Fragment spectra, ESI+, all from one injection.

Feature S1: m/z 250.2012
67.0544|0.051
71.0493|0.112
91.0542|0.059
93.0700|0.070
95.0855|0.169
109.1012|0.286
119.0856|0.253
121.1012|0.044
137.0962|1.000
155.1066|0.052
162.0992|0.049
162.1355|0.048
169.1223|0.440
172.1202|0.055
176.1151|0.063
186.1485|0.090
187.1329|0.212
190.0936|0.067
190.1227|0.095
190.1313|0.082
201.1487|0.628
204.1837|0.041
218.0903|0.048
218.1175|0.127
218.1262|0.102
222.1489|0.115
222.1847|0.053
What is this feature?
Tentatively methyl 9,9-dimethoxynonanoate, COC(=O)CCCCCCCC(OC)OC or a related isomer (C12H24O4, [M+NH4]+). (p = 0.50). It comes off at 18.9 min.
Chance of each structure for C12H24O4 [M+NH4]+: methyl 9,9-dimethoxynonanoate, COC(=O)CCCCCCCC(OC)OC (0.16); something else (0.84)
Annotated peaks: 67.0544 C5H7+; 71.0493 C4H7O+; 91.0542 C7H7+; 93.0700 C7H9+; 95.0855 C7H11+; 109.1012 C8H13+; 119.0856 C9H11+; 121.1012 C9H13+; 137.0962 C9H13O+; 155.1066 C9H15O2+ (C3H13NO2 lost); 169.1223 C10H17O2+ (C2H11NO2 lost); 186.1485 C10H20NO2+ (C2H8O2 lost); 187.1329 C10H19O3+ (C2H9NO lost); 201.1487 C11H21O3+ (CH7NO lost)

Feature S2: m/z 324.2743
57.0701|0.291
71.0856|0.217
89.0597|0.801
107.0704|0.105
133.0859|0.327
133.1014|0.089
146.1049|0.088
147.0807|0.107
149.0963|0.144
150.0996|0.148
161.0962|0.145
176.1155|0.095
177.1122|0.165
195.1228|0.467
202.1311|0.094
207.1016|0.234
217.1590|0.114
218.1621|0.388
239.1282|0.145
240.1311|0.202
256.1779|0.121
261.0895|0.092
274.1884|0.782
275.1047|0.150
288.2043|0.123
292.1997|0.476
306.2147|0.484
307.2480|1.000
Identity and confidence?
C16H38NO5+; most likely C16H34O5 as [M+NH4]+. No structure assigned. It comes off at 18.9 min.

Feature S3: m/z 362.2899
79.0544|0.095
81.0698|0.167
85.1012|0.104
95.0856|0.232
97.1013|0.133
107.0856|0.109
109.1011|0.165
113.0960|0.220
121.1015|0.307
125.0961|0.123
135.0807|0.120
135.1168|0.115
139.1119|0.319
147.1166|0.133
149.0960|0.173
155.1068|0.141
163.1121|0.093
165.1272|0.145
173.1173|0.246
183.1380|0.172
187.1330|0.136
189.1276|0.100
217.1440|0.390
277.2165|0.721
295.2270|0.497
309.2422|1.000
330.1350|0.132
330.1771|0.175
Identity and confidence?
Tentatively the lipid FA 18:1;O3 methyl ester (C19H36O5, [M+NH4]+). (p = 0.54). It comes off at 18.9 min.
Annotated peaks: 79.0544 C6H7+; 81.0698 C6H9+; 85.1012 C6H13+; 95.0856 C7H11+; 97.1013 C7H13+; 107.0856 C8H11+; 109.1011 C8H13+; 113.0960 C7H13O+; 121.1015 C9H13+; 125.0961 C8H13O+; 135.0807 C9H11O+; 135.1168 C10H15+; 139.1119 C9H15O+; 147.1166 C11H15+; 149.0960 C10H13O+; 155.1068 C9H15O2+; 163.1121 C11H15O+; 165.1272 C11H17O+; 173.1173 C9H17O3+; 183.1380 C11H19O2+; 187.1330 C10H19O3+; 189.1276 C13H17O+; 217.1440 C11H21O4+; 277.2165 C18H29O2+ (CH11NO3 lost); 295.2270 C18H31O3+ (CH9NO2 lost); 309.2422 C19H33O3+ (2 H2O + NH3 lost)

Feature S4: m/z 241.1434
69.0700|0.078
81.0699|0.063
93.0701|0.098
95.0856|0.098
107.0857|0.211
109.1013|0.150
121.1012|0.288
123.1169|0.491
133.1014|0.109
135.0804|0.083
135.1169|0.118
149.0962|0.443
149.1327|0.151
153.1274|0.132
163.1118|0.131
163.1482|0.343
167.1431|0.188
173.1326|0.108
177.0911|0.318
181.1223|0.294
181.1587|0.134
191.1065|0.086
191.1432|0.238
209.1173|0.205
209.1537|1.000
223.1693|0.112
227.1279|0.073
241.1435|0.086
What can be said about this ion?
Ion formula C13H21O4+; adduct and structure open. (p = 1.00). It comes off at 19.0 min.
Annotated peaks: 69.0700 C5H9+; 81.0699 C6H9+; 93.0701 C7H9+; 95.0856 C7H11+; 107.0857 C8H11+; 109.1013 C8H13+; 121.1012 C9H13+; 123.1169 C9H15+; 133.1014 C10H13+; 135.0804 C9H11O+; 135.1169 C10H15+; 149.0962 C10H13O+ (C3H8O3 lost); 149.1327 C11H17+ (C2H4O4 lost); 153.1274 C10H17O+ (C3H4O3 lost); 163.1118 C11H15O+ (C2H6O3 lost); 163.1482 C12H19+ (CH2O4 lost); 167.1431 C11H19O+ (C2H2O3 lost); 177.0911 C11H13O2+ (C2H8O2 lost); 181.1223 C11H17O2+ (C2H4O2 lost); 191.1065 C12H15O2+ (CH6O2 lost); 209.1173 C12H17O3+ (CH4O lost); 227.1279 C12H19O4+ (CH2 lost); 241.1435 precursor

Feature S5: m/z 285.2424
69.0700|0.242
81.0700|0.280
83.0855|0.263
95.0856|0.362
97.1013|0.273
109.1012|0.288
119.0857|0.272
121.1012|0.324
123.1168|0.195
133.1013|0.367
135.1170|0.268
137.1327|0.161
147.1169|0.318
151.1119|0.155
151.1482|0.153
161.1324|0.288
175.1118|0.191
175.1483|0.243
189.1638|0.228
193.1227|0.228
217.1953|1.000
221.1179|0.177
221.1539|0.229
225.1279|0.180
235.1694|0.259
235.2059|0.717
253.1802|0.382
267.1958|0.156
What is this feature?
Ion formula C17H33O3+; adduct and structure open. (p = 1.00). It comes off at 19.0 min.
Annotated peaks: 69.0700 C5H9+; 81.0700 C6H9+; 83.0855 C6H11+; 95.0856 C7H11+; 97.1013 C7H13+; 109.1012 C8H13+; 119.0857 C9H11+; 121.1012 C9H13+; 123.1168 C9H15+; 133.1013 C10H13+; 135.1170 C10H15+; 137.1327 C10H17+; 147.1169 C11H15+; 151.1119 C10H15O+; 151.1482 C11H19+; 189.1638 C14H21+ (C3H12O3 lost); 217.1953 C16H25+ (CH8O3 lost); 235.2059 C16H27O+ (CH6O2 lost)

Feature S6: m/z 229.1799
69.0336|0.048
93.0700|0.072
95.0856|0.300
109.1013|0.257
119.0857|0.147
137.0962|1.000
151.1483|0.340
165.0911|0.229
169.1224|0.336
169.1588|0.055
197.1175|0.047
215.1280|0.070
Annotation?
C13H25O3+; most likely C13H24O3 as [M+H]+. No structure assigned. (p = 0.95). It comes off at 19.0 min.
Annotated peaks: 69.0336 C4H5O+; 93.0700 C7H9+; 95.0856 C7H11+; 109.1013 C8H13+; 119.0857 C9H11+; 151.1483 C11H19+ (C2H6O3 lost); 169.1224 C10H17O2+ (C3H8O lost); 169.1588 C11H21O+ (C2H4O2 lost)

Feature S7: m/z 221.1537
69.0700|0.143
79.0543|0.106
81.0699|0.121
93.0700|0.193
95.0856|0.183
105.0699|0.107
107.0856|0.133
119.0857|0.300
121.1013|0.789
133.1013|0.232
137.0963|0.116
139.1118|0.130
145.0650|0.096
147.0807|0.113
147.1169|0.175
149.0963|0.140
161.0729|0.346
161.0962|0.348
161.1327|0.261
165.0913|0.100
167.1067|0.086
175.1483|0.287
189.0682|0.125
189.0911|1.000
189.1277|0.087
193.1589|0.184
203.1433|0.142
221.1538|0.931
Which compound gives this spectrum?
Ion formula C14H21O2+; adduct and structure open. (p = 1.00). It comes off at 19.1 min.
Annotated peaks: 69.0700 C5H9+; 79.0543 C6H7+; 81.0699 C6H9+; 93.0700 C7H9+; 95.0856 C7H11+; 105.0699 C8H9+; 107.0856 C8H11+; 119.0857 C9H11+; 121.1013 C9H13+; 133.1013 C10H13+ (C4H8O2 lost); 137.0963 C9H13O+ (C5H8O lost); 139.1118 C9H15O+ (C5H6O lost); 147.0807 C10H11O+ (C4H10O lost); 147.1169 C11H15+ (C3H6O2 lost); 149.0963 C10H13O+ (C4H8O lost); 161.0962 C11H13O+ (C3H8O lost); 161.1327 C12H17+ (C2H4O2 lost); 165.0913 C10H13O2+ (C4H8 lost); 167.1067 C10H15O2+ (C4H6 lost); 175.1483 C13H19+ (CH2O2 lost); 189.1277 C13H17O+ (CH4O lost); 193.1589 C13H21O+ (CO lost); 203.1433 C14H19O+ (H2O lost); 221.1538 precursor

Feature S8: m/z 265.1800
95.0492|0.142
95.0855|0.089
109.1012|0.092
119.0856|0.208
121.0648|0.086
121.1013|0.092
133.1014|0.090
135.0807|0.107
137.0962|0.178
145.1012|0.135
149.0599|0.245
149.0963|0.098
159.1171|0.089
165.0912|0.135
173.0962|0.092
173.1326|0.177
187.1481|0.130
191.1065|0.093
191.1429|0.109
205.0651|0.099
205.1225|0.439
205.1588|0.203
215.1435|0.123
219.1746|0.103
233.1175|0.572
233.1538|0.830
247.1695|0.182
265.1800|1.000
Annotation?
C16H25O3+; most likely C16H24O3 as [M+H]+. No structure assigned. (p = 0.85). It comes off at 19.1 min.
Annotated peaks: 95.0492 C6H7O+; 95.0855 C7H11+; 109.1012 C8H13+; 119.0856 C9H11+; 121.0648 C8H9O+; 121.1013 C9H13+; 133.1014 C10H13+; 135.0807 C9H11O+; 137.0962 C9H13O+; 145.1012 C11H13+; 149.0599 C9H9O2+; 149.0963 C10H13O+; 159.1171 C12H15+; 165.0912 C10H13O2+; 173.1326 C13H17+ (C3H8O3 lost); 187.1481 C14H19+ (C2H6O3 lost); 191.1065 C12H15O2+ (C4H10O lost); 191.1429 C13H19O+ (C3H6O2 lost); 205.1225 C13H17O2+ (C3H8O lost); 205.1588 C14H21O+ (C2H4O2 lost); 215.1435 C15H19O+ (CH6O2 lost); 219.1746 C15H23O+ (CH2O2 lost); 233.1538 C15H21O2+ (CH4O lost); 247.1695 C16H23O2+ (H2O lost); 265.1800 precursor

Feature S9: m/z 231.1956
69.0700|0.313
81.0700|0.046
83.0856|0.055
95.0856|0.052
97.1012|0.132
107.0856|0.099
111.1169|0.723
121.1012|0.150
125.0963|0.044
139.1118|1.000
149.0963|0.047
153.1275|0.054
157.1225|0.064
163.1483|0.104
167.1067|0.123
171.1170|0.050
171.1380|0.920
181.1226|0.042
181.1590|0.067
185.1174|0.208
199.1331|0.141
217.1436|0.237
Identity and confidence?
C13H27O3+; most likely C13H26O3 as [M+H]+. No structure assigned. (p = 0.97). It comes off at 19.1 min.
Annotated peaks: 69.0700 C5H9+; 81.0700 C6H9+; 83.0856 C6H11+; 95.0856 C7H11+; 97.1012 C7H13+; 107.0856 C8H11+; 111.1169 C8H15+; 121.1012 C9H13+; 125.0963 C8H13O+; 153.1275 C10H17O+ (C3H10O2 lost); 157.1225 C9H17O2+ (C4H10O lost); 163.1483 C12H19+ (CH8O3 lost); 171.1380 C10H19O2+ (C3H8O lost); 181.1590 C12H21O+ (CH6O2 lost)

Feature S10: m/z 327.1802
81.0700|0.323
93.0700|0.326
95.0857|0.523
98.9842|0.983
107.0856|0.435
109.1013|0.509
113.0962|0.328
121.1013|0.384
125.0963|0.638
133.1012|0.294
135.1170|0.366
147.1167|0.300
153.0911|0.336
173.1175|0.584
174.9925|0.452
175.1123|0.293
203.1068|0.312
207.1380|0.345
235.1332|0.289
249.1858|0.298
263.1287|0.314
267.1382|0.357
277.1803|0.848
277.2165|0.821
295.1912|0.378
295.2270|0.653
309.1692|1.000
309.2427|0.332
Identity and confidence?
C17H27O6+; most likely C17H26O6 as [M+H]+. No structure assigned. (p = 0.72). It comes off at 19.1 min.
Annotated peaks: 81.0700 C6H9+; 93.0700 C7H9+; 95.0857 C7H11+; 107.0856 C8H11+; 109.1013 C8H13+; 113.0962 C7H13O+; 121.1013 C9H13+; 125.0963 C8H13O+; 133.1012 C10H13+; 135.1170 C10H15+; 147.1167 C11H15+; 153.0911 C9H13O2+; 173.1175 C9H17O3+; 175.1123 C12H15O+; 207.1380 C13H19O2+; 235.1332 C14H19O3+ (C3H8O3 lost); 249.1858 C16H25O2+ (CH2O4 lost); 263.1287 C15H19O4+ (C2H8O2 lost); 309.1692 C17H25O5+ (H2O lost)

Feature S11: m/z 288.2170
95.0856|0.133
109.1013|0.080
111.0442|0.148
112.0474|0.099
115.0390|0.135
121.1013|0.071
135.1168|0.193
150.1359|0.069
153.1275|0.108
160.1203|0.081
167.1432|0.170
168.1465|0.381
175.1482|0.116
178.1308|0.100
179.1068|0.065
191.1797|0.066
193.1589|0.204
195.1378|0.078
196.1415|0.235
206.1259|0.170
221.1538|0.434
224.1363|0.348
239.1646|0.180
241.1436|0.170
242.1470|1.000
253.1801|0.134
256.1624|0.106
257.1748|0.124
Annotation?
C15H30NO4+; most likely C15H26O4 as [M+NH4]+. No structure assigned. Some main peaks are unassigned, so the spectrum may be mixed. It comes off at 19.1 min.

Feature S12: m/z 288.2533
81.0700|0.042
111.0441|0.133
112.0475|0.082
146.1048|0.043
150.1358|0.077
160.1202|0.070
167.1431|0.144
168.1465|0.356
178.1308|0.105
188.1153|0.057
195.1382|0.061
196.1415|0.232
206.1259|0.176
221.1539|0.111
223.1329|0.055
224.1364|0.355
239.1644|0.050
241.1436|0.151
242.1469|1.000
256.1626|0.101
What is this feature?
Ion formula C16H34NO3+; adduct and structure open. This scan alone may not settle the call. Some main peaks are unassigned, so the spectrum may be mixed. It comes off at 19.1 min.

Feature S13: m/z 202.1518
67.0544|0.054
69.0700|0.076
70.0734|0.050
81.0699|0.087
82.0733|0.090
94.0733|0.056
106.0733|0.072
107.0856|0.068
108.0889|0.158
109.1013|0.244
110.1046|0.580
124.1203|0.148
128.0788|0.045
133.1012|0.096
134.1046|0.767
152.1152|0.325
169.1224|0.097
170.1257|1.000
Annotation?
Ion formula C11H21O3+; adduct and structure open. The selected precursor is its M+1 isotope peak. It comes off at 19.1 min.

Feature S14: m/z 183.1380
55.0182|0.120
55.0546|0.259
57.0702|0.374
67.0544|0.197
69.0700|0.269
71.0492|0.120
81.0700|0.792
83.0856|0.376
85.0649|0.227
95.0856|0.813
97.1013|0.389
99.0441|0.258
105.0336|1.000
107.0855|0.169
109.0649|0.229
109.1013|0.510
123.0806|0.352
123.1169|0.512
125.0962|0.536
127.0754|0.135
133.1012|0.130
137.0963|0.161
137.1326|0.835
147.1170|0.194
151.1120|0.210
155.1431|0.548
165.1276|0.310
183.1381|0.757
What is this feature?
Ion formula C11H19O2+; adduct and structure open. May be an in-source fragment. (p = 1.00). It comes off at 19.2 min.
Annotated peaks: 55.0182 C3H3O+; 55.0546 C4H7+; 57.0702 C4H9+; 67.0544 C5H7+; 69.0700 C5H9+; 71.0492 C4H7O+; 81.0700 C6H9+; 83.0856 C6H11+; 85.0649 C5H9O+ (C6H10O lost); 95.0856 C7H11+ (C4H8O2 lost); 97.1013 C7H13+ (C4H6O2 lost); 99.0441 C5H7O2+ (C6H12 lost); 107.0855 C8H11+ (C3H8O2 lost); 109.0649 C7H9O+ (C4H10O lost); 109.1013 C8H13+ (C3H6O2 lost); 123.0806 C8H11O+ (C3H8O lost); 123.1169 C9H15+ (C2H4O2 lost); 125.0962 C8H13O+ (C3H6O lost); 127.0754 C7H11O2+ (C4H8 lost); 133.1012 C10H13+ (CH6O2 lost); 137.0963 C9H13O+ (C2H6O lost); 137.1326 C10H17+ (CH2O2 lost); 147.1170 C11H15+ (2 H2O lost); 151.1120 C10H15O+ (CH4O lost); 155.1431 C10H19O+ (CO lost); 165.1276 C11H17O+ (H2O lost); 183.1381 precursor

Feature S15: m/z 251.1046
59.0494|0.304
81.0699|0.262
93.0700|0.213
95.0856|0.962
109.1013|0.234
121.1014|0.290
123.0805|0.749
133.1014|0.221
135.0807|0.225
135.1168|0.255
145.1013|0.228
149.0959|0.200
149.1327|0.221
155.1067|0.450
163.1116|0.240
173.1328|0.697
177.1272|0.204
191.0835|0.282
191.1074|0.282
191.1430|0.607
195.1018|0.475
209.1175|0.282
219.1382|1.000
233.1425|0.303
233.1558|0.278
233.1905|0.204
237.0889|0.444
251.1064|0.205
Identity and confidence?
Ion formula probably C12H20KO3+. This ion alone may not settle the call. (p = 0.53). It comes off at 19.3 min.
Annotated peaks: 59.0494 C3H7O+; 81.0699 C6H9+; 93.0700 C7H9+; 95.0856 C7H11+; 109.1013 C8H13+; 121.1014 C9H13+; 123.0805 C8H11O+; 133.1014 C10H13+; 135.0807 C9H11O+; 135.1168 C10H15+; 145.1013 C11H13+; 149.0959 C10H13O+; 149.1327 C11H17+; 155.1067 C9H15O2+ (C3H5KO lost); 163.1116 C11H15O+ (CH5KO2 lost); 177.1272 C12H17O+ (H3KO2 lost); 191.0835 C10H16KO+ (C2H4O2 lost); 237.0889 C11H18KO3+ (CH2 lost); 251.1064 precursor

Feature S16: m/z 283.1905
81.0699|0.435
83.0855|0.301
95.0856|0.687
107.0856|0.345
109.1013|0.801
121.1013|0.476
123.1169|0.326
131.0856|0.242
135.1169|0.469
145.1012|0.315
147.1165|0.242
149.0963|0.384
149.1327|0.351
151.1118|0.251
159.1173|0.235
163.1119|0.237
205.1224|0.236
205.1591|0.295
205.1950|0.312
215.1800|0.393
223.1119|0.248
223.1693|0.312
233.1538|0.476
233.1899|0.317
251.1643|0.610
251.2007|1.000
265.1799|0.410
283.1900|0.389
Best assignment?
Ion formula C16H27O4+; adduct and structure open. (p = 0.98). It comes off at 19.4 min.
Annotated peaks: 81.0699 C6H9+; 83.0855 C6H11+; 95.0856 C7H11+; 107.0856 C8H11+; 109.1013 C8H13+; 121.1013 C9H13+; 123.1169 C9H15+; 131.0856 C10H11+; 135.1169 C10H15+; 145.1012 C11H13+; 147.1165 C11H15+; 149.0963 C10H13O+; 149.1327 C11H17+; 151.1118 C10H15O+; 163.1119 C11H15O+; 205.1224 C13H17O2+ (C3H10O2 lost); 205.1591 C14H21O+ (C2H6O3 lost); 205.1950 C15H25+ (CH2O4 lost); 223.1693 C14H23O2+ (C2H4O2 lost); 233.1538 C15H21O2+ (CH6O2 lost); 251.1643 C15H23O3+ (CH4O lost); 265.1799 C16H25O3+ (H2O lost); 283.1900 precursor

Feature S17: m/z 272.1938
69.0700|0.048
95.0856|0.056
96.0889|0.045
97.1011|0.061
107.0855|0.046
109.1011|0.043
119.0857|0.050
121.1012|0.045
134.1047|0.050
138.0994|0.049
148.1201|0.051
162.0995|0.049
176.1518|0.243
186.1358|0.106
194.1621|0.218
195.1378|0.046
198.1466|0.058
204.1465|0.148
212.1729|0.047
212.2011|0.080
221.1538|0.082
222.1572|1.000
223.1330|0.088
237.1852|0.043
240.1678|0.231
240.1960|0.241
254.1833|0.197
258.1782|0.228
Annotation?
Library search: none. Formula: undetermined. Neutral losses: H2O to 254.1833, CH4O to 240.1678. It comes off at 19.4 min.

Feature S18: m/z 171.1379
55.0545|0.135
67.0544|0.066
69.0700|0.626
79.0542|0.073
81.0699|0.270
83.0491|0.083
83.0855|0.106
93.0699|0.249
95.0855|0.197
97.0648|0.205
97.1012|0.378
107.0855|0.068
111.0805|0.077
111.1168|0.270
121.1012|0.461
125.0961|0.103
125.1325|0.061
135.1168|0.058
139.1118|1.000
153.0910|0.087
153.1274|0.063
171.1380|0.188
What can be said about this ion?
Tentatively the lipid FA 9:1 methyl ester (C10H18O2, [M+H]+). (p = 0.51). It comes off at 19.5 min.
Annotated peaks: 55.0545 C4H7+; 67.0544 C5H7+; 69.0700 C5H9+; 79.0542 C6H7+ (C4H12O2 lost); 81.0699 C6H9+ (C4H10O2 lost); 83.0491 C5H7O+ (C5H12O lost); 83.0855 C6H11+ (C4H8O2 lost); 93.0699 C7H9+ (C3H10O2 lost); 95.0855 C7H11+ (C3H8O2 lost); 97.0648 C6H9O+ (C4H10O lost); 97.1012 C7H13+ (C3H6O2 lost); 107.0855 C8H11+ (C2H8O2 lost); 111.0805 C7H11O+ (C3H8O lost); 111.1168 C8H15+ (C2H4O2 lost); 121.1012 C9H13+ (CH6O2 lost); 125.0961 C8H13O+ (C2H6O lost); 125.1325 C9H17+ (CH2O2 lost); 135.1168 C10H15+ (2 H2O lost); 139.1118 C9H15O+ (CH4O lost); 153.1274 C10H17O+ (H2O lost); 171.1380 precursor

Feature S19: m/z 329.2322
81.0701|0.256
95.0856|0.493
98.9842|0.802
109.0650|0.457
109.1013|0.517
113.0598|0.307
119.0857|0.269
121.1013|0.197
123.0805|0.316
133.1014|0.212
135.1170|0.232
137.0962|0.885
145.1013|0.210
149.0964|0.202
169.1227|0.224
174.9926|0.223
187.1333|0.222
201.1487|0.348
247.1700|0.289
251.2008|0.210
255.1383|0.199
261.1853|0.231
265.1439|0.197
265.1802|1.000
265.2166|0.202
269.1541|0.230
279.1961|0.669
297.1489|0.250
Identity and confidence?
C18H33O5+; most likely C18H32O5 as [M+H]+. No structure assigned. (p = 0.84). It comes off at 19.5 min.
Annotated peaks: 81.0701 C6H9+; 95.0856 C7H11+; 109.0650 C7H9O+; 109.1013 C8H13+; 113.0598 C6H9O2+; 119.0857 C9H11+; 121.1013 C9H13+; 123.0805 C8H11O+; 133.1014 C10H13+; 135.1170 C10H15+; 137.0962 C9H13O+; 145.1013 C11H13+; 149.0964 C10H13O+; 169.1227 C10H17O2+; 187.1333 C10H19O3+; 201.1487 C11H21O3+; 247.1700 C16H23O2+ (C2H10O3 lost); 251.2008 C16H27O2+ (C2H6O3 lost); 261.1853 C17H25O2+ (CH8O3 lost); 265.1802 C16H25O3+ (C2H8O2 lost); 265.2166 C17H29O2+ (CH2O2 + H2O lost); 279.1961 C17H27O3+ (CH6O2 lost)

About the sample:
Source given for the study: environmental samples
Sample: method: laboratory 24; extract: PPL solid-phase extraction; material: algae extract 45% in marine DOM
Data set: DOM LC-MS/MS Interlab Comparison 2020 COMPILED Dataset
